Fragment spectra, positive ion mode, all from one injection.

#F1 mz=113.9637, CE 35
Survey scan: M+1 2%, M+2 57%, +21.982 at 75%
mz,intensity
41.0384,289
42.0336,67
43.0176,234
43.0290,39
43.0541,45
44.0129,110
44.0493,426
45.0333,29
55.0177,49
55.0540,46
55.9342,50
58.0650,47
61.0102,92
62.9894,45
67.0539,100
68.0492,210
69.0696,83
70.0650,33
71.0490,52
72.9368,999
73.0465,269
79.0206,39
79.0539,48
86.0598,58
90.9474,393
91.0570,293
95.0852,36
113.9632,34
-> No confident match or formula. Eluted at 266 s.

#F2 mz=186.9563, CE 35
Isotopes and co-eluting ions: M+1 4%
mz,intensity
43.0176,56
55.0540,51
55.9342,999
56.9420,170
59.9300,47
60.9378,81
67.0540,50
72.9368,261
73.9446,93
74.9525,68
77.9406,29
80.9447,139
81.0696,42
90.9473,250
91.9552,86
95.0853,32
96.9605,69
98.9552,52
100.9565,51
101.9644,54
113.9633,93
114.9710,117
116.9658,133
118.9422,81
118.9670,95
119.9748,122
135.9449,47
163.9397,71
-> Reads as inorganic or metal-containing ion. Eluted at 268 s.

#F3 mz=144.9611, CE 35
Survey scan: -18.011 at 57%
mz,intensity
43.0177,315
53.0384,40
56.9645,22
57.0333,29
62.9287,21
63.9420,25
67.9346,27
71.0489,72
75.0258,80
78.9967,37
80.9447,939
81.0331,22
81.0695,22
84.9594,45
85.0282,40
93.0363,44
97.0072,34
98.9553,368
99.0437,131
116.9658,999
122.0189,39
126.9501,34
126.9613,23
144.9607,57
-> Losses from the precursor: CO to 116.9658, CH2O2 to 98.9553, CH2O2 + H2O to 80.9447. Eluted at 267 s.

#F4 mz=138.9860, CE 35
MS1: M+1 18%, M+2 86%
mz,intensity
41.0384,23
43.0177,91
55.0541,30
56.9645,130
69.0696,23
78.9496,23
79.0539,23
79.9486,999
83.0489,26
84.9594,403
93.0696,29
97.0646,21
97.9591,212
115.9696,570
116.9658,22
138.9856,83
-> Reads as inorganic or metal-containing ion. Eluted at 268 s.

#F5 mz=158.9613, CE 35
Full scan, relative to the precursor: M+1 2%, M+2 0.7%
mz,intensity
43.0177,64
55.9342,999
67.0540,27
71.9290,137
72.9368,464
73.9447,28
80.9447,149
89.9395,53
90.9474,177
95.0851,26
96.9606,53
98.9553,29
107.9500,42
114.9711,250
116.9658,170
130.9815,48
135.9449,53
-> Reads as inorganic or metal-containing ion. Eluted at 267 s.

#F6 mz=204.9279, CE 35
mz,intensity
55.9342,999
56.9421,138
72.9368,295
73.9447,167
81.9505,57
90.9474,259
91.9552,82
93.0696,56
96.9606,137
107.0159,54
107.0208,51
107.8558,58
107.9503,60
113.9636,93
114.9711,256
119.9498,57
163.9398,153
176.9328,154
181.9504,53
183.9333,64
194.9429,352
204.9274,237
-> Reads as inorganic or metal-containing ion. Eluted at 267 s.

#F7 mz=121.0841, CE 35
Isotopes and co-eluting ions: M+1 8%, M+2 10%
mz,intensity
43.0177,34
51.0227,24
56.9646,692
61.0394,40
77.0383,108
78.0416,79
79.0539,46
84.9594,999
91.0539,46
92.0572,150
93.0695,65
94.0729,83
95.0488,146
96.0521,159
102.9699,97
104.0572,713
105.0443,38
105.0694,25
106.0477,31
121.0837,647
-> The ion is C8H10N+. What was isolated is the M+1 isotope of that ion. Eluted at 266 s.

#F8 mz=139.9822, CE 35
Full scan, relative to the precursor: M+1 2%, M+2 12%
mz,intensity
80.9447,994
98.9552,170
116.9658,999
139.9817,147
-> Reads as inorganic or metal-containing ion. Eluted at 267 s.

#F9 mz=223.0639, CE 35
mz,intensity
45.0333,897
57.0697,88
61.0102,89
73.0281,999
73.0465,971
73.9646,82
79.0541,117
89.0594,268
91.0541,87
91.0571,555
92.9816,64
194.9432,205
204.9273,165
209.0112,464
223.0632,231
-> Low-mass fragments fit 91.0541 C7H7+, 89.0594 C4H9O2+, 79.0541 C6H7+, 73.0281 C3H5O2+, 57.0697 C4H9+, 45.0333 C2H5O+. Commonly read as 89.0594 (polyethylene glycol unit), though other structures fit. Eluted at 266 s.

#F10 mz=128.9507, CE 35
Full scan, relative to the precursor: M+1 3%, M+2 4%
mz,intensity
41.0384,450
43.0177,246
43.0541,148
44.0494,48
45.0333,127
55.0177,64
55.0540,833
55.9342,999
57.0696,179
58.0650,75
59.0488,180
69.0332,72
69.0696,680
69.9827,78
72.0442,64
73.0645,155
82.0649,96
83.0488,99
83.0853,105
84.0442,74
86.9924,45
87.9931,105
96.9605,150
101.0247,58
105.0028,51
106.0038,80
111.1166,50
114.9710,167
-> Ion formula probably C2H3Cl2O2+. The call may need more than this one scan. Some main peaks are unassigned, so the spectrum may be mixed. Eluted at 267 s.

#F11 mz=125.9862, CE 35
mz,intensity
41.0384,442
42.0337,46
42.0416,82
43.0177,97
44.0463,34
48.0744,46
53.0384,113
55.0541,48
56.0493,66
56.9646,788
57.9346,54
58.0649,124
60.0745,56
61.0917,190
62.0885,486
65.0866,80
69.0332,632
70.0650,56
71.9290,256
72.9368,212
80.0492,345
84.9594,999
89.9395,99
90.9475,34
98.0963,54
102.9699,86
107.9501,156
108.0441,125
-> Reads as calcium adduct ion (CaC3H4NO2+). The spectrum may be mixed. Eluted at 268 s.

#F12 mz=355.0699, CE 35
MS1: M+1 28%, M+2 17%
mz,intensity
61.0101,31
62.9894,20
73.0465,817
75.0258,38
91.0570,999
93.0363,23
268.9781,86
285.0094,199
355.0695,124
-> Reads as siloxane background ion. Eluted at 268 s.

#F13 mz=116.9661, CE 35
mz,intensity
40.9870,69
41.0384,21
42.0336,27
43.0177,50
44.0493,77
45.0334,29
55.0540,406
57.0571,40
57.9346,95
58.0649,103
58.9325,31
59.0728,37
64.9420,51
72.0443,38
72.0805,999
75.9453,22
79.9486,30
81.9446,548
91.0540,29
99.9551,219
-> Not annotated. Eluted at 267 s.

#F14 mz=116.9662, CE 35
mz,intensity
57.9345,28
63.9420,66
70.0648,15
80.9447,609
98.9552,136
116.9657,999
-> Reads as inorganic or metal-containing ion. Eluted at 266 s.

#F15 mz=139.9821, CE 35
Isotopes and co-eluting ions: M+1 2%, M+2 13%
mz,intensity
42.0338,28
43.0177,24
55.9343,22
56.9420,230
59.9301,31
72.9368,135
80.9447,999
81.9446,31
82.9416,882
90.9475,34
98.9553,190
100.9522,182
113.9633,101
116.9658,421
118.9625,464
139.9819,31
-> Reads as inorganic or metal-containing ion. Eluted at 268 s.

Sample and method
Species: Homo sapiens
Acquired on: Thermo Orbitrap Fusion Lumos Tribrid
Study design: Bone marrow serum from leukemia patients 28 days after CD19 CAR T cell therapy was profiled by untargeted metabolomics. The design compares long-term with short-term responders to find immunometabolic determinants of lasting response.
Sample metadata: method: reversed-phase positive; treatment: CD19 CAR T cell therapy; clinical group: leukemia, long-term responder to CD19 CAR T therapy; material: bone marrow serum; time: day 28 after CAR T infusion
Title: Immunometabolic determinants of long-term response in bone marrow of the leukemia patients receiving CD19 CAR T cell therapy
